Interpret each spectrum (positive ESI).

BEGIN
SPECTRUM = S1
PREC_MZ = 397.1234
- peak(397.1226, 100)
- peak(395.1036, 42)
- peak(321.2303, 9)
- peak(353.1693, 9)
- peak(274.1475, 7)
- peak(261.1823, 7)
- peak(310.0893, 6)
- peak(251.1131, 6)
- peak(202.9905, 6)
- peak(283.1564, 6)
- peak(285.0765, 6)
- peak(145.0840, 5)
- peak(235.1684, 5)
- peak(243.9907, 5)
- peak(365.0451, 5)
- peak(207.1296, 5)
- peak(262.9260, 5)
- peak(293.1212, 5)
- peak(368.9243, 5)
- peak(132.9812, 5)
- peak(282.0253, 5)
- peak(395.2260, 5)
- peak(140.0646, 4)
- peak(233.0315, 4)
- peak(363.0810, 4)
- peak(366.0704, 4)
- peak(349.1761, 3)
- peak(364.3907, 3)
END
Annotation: Tentative composition C20H22NaO7+. A better scan would help confirm this. Retention 296 s.

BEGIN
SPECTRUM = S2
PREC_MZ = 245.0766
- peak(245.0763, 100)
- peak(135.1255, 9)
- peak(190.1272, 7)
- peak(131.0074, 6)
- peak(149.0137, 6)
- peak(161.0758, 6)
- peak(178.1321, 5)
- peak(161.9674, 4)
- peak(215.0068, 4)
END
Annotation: Tentative composition C12H14NaO4+. This ion alone may not settle the call. Retention 306 s.

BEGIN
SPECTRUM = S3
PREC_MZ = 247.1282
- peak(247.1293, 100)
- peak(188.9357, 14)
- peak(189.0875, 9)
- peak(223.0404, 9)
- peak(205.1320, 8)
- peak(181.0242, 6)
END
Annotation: Tentative composition C13H20NaO3+. This ion alone may not settle the call. Retention 302 s.

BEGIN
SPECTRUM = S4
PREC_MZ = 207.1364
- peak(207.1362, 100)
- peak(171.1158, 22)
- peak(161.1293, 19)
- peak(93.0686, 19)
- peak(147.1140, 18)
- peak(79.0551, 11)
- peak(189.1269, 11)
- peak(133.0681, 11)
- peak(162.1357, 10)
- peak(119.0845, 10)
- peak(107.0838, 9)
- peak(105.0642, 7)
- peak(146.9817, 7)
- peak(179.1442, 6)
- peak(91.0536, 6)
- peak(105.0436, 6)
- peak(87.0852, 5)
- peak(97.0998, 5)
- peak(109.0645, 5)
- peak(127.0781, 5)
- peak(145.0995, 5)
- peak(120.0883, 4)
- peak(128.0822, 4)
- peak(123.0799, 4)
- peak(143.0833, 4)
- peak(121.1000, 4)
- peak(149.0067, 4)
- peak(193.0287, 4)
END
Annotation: Composition C13H19O2+; not identified further. Retention 303 s.

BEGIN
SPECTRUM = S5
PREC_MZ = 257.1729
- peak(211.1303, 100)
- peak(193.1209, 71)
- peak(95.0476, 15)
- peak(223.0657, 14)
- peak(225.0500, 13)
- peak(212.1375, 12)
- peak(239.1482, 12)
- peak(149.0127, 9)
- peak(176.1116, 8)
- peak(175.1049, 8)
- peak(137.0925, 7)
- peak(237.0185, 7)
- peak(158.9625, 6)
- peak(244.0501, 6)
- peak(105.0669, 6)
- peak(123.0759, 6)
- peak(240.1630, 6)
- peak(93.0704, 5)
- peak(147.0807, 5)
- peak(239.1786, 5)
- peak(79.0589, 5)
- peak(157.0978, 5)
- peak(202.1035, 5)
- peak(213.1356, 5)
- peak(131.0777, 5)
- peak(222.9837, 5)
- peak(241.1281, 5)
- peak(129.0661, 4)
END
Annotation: Tentative composition C14H25O4+. A better scan would help confirm this. Much of the strong signal is not assigned to this ion. Retention 298 s.

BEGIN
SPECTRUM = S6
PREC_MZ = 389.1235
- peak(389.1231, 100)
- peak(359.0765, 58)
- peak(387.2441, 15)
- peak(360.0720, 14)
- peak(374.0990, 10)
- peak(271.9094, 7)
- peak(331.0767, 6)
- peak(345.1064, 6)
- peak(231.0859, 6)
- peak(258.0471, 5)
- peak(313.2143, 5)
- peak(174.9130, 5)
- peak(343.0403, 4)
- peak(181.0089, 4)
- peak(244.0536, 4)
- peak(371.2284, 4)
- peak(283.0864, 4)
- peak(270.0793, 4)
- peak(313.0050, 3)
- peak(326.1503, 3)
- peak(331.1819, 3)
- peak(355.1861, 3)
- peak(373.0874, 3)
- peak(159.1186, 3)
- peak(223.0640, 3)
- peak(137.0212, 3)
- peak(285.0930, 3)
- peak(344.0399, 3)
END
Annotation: Tentative composition C20H21O8+. Estimated probability 0.59. Retention 296 s.
Peak formulas, by exact mass: m/z 389.1231 C20H21O8+ precursor | m/z 374.0990 C19H18O8+• | m/z 359.0765 C18H15O8+ | m/z 231.0859 C10H15O6+

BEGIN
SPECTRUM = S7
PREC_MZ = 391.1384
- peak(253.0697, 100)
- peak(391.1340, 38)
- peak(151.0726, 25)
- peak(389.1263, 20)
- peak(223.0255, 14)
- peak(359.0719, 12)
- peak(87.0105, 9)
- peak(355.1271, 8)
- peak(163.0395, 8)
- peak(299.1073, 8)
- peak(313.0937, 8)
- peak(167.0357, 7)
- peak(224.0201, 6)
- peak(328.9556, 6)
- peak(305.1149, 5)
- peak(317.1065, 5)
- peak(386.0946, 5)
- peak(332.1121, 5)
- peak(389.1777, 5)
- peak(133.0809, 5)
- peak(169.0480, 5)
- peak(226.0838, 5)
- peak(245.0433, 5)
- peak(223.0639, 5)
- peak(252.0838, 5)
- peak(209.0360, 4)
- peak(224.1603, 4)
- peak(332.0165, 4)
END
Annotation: Tentative composition C20H23O8+. Estimated probability 0.58. Retention 304 s.
Peak formulas, by exact mass: m/z 391.1340 C20H23O8+ precursor | m/z 253.0697 C12H13O6+ | m/z 245.0433 C13H9O5+ | m/z 169.0480 C8H9O4+ | m/z 163.0395 C9H7O3+

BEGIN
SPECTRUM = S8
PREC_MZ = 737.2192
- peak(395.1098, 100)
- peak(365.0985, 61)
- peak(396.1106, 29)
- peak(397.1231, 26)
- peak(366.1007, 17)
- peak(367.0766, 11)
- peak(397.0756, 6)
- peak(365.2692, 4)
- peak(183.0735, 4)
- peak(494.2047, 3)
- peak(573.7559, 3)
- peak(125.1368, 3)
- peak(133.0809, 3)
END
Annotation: Tentative composition C32H42NaO18+. A better scan would help confirm this. Estimated probability 0.69. Retention 295 s.
Peak formulas, by exact mass: m/z 365.2692 C22H37O4+

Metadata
Organism or sample type: Citrus sinensis
Mass spectrometer: maXis 4G
Sample: extract: ethanol (100%); material: leaf
Title: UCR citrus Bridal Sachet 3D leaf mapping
